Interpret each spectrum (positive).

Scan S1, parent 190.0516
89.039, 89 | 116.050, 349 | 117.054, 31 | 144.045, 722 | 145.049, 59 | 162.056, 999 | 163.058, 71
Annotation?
[M+H]+ of C10H7NO3, probably Kynurenic acid, O=C(O)c1cc(=O)c2ccccc2[nH]1. Likely class: Quinolines and derivatives. It comes off at 1.3 min.
Annotated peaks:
  162.056: C9H8NO2+ (CO lost)
  144.045: C9H6NO+ (CH2O2 lost)
  116.050: C8H6N+ (C2H2O3 lost)
  89.039: C7H5+
Chance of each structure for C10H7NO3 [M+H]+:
  Kynurenic acid, O=C(O)c1cc(=O)c2ccccc2[nH]1 0.79
  8-hydroxy-2-quinolinecarboxylic acid, O=C(O)c1ccc2cccc(O)c2n1 0.05
  none of these 0.16

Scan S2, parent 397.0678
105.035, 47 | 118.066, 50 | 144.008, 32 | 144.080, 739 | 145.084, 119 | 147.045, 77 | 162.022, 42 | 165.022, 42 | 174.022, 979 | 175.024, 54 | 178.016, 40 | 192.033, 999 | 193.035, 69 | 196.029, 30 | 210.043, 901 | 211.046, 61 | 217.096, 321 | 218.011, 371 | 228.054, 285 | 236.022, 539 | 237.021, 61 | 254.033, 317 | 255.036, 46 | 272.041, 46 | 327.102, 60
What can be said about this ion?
Not annotated. It comes off at 1.7 min.

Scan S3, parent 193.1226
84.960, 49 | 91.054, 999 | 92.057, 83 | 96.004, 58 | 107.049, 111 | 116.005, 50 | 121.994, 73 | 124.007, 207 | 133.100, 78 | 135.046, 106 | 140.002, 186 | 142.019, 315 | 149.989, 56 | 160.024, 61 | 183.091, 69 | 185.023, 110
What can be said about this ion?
C12H17O2+; most likely C12H16O2 as [M+H]+. No structure assigned. Likely class: Benzene and substituted derivatives. It comes off at 1.9 min.
Annotated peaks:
  107.049: C7H7O+ (C5H10O lost)
  91.054: C7H7+
Chance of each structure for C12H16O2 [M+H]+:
  Dimethylbenzylcarbinyl acetate, CC(=O)OC(C)(C)Cc1ccccc1 0.17
  Benzyl isovalerate, CC(C)CC(=O)OCc1ccccc1 0.10
  Isobutyl phenylacetate, CC(C)COC(=O)Cc1ccccc1 0.05
  none of these 0.68

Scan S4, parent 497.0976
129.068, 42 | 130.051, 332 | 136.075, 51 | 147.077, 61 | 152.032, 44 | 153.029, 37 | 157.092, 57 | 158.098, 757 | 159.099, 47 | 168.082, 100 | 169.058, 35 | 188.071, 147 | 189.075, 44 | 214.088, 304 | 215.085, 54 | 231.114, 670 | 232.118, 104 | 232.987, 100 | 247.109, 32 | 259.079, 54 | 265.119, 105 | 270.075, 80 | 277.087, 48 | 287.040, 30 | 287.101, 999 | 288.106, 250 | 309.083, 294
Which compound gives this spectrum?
Low-mass fragments fit 158.098 C11H12N+, 130.051 C5H8NO3+. It comes off at 2.1 min.

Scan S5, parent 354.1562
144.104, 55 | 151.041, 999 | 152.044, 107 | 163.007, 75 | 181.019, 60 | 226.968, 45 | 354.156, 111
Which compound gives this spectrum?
Composition C17H24NO7+; not identified further. This scan alone may not settle the call. It comes off at 2.3 min.
Annotated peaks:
  354.156: C17H24NO7+ precursor
  151.041: C8H7O3+
  144.104: C7H14NO2+

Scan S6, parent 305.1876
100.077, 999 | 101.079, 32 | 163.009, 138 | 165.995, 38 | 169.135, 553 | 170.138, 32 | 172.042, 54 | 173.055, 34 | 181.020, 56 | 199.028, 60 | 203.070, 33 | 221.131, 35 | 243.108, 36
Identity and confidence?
Ion formula probably C17H25N2O3+. It comes off at 2.3 min.
Annotated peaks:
  169.135: C9H17N2O+
  100.077: C5H10NO+

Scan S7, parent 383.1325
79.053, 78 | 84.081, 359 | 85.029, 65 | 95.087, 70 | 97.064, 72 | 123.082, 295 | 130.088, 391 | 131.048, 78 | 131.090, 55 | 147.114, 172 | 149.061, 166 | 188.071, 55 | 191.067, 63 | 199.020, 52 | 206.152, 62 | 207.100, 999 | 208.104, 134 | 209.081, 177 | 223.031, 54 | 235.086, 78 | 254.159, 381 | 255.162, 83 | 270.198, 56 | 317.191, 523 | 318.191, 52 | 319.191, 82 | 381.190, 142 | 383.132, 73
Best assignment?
Mass differences fit C6H8O6 to 207.100. Low-mass fragments fit 130.088 C6H12NO2+, 123.082 C8H11O+, 95.087 C7H11+, 85.029 C4H5O2+, 84.081 C5H10N+. It comes off at 2.5 min.

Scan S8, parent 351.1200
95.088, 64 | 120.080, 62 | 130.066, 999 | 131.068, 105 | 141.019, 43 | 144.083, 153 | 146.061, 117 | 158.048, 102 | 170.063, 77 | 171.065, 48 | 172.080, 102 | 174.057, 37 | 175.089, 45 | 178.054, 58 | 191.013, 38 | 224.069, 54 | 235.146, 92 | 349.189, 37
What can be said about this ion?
C16H19N2O7+; most likely C16H18N2O7 as [M+H]+. No structure assigned. It comes off at 2.6 min.
Annotated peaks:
  235.146: C13H19N2O2+
  171.065: C8H11O4+
  146.061: C9H8NO+
  144.083: C10H10N+
  141.019: C6H5O4+
  130.066: C9H8N+
  120.080: C8H10N+

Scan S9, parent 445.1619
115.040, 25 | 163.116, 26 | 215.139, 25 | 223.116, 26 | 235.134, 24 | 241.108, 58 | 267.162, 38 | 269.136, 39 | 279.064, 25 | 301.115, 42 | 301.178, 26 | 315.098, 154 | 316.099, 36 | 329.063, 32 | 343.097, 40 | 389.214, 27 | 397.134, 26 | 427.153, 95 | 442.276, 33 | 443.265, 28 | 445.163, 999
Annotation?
Ion formula probably C17H30N2NaO8S+. Another ion of the same compound would help confirm this. It comes off at 2.8 min.
Annotated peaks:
  445.163: C17H30N2NaO8S+ precursor
  427.153: C17H28N2NaO7S+ (H2O lost)
  267.162: C15H23O4+
  235.134: C14H19O3+
  163.116: C8H19OS+
  115.040: C5H7O3+

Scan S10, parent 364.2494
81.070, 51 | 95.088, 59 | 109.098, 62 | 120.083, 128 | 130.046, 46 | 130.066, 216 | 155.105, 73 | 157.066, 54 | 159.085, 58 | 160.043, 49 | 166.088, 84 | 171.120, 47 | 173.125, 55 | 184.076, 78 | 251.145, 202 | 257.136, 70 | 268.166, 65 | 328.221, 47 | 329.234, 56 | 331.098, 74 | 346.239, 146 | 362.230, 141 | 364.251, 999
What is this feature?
Mass differences fit H2O to 346.239. Low-mass fragments fit 130.066 C9H8N+, 81.070 C6H9+. It comes off at 2.9 min.

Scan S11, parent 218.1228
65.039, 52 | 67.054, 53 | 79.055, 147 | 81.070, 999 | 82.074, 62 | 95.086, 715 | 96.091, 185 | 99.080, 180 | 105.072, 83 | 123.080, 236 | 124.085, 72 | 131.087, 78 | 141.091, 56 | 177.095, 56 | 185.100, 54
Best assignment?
Ion formula probably C10H20NO2S+. It comes off at 3.3 min.
Annotated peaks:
  177.095: C8H17O2S+ (C2H3N lost)
  141.091: C8H13O2+ (C2H7NS lost)
  131.087: C10H11+ (H9NO2S lost)
  123.080: C8H11O+ (C2H9NOS lost)
  105.072: C8H9+
  99.080: C6H11O+
  95.086: C7H11+
  81.070: C6H9+
  79.055: C6H7+
  67.054: C5H7+
  65.039: C5H5+

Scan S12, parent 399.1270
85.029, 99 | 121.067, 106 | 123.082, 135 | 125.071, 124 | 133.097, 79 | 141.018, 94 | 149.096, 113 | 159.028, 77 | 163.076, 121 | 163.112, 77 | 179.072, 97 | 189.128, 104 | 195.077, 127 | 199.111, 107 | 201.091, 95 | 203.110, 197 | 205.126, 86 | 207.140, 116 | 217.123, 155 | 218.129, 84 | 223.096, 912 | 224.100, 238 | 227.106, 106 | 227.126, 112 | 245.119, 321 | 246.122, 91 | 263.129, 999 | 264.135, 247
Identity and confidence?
Mass differences fit C6H8O6 to 223.096. Low-mass fragments fit 133.097 C5H13N2O2+, 123.082 C8H11O+, 85.029 C4H5O2+. It comes off at 3.3 min.

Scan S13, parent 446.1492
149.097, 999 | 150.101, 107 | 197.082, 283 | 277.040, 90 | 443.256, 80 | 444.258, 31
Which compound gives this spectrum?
Candidate ion formulas, none certain: C21H25N3O6P+, score 0.12. It comes off at 3.3 min.

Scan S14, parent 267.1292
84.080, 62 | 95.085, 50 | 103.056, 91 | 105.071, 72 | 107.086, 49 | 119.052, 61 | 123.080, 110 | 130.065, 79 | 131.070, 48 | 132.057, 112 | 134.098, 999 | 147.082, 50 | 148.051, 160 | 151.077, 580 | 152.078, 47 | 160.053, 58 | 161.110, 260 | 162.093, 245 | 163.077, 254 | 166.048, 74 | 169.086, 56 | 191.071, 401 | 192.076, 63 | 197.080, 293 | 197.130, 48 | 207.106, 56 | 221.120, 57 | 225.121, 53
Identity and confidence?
Low-mass fragments fit 134.098 C9H12N+, 105.071 C8H9+, 103.056 C8H7+. It comes off at 3.4 min.

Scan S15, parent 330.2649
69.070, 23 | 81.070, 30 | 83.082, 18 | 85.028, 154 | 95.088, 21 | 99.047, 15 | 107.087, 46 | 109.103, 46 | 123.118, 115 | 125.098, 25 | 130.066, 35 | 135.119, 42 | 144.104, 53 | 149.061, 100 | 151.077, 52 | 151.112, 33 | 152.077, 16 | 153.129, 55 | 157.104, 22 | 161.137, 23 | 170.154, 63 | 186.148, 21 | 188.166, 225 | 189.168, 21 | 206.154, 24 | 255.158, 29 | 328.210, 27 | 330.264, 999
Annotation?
Ion formula probably C18H36NO4+. It comes off at 3.5 min.
Annotated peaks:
  330.264: C18H36NO4+ precursor
  188.166: C10H22NO2+
  170.154: C10H20NO+
  153.129: C10H17O+
  151.112: C10H15O+
  151.077: C9H11O2+
  149.061: C9H9O2+
  135.119: C10H15+
  130.066: C9H8N+
  125.098: C8H13O+
  123.118: C9H15+
  107.087: C8H11+
  85.028: C4H5O2+
  81.070: C6H9+
  69.070: C5H9+

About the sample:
Sample origin: Homo sapiens
Mass spectrometer: maXis
Study design: Pregnant participants took a probiotic supplement intended to promote a vaginal microbiome associated with lower risk of spontaneous preterm birth. Vaginal swabs, rectal swabs and urine were collected before and after supplementation and profiled by untargeted LC-MS/MS.
Clinical group: pregnant
Method: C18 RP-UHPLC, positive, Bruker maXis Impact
Treatment: before probiotic supplement
Material: urine
Data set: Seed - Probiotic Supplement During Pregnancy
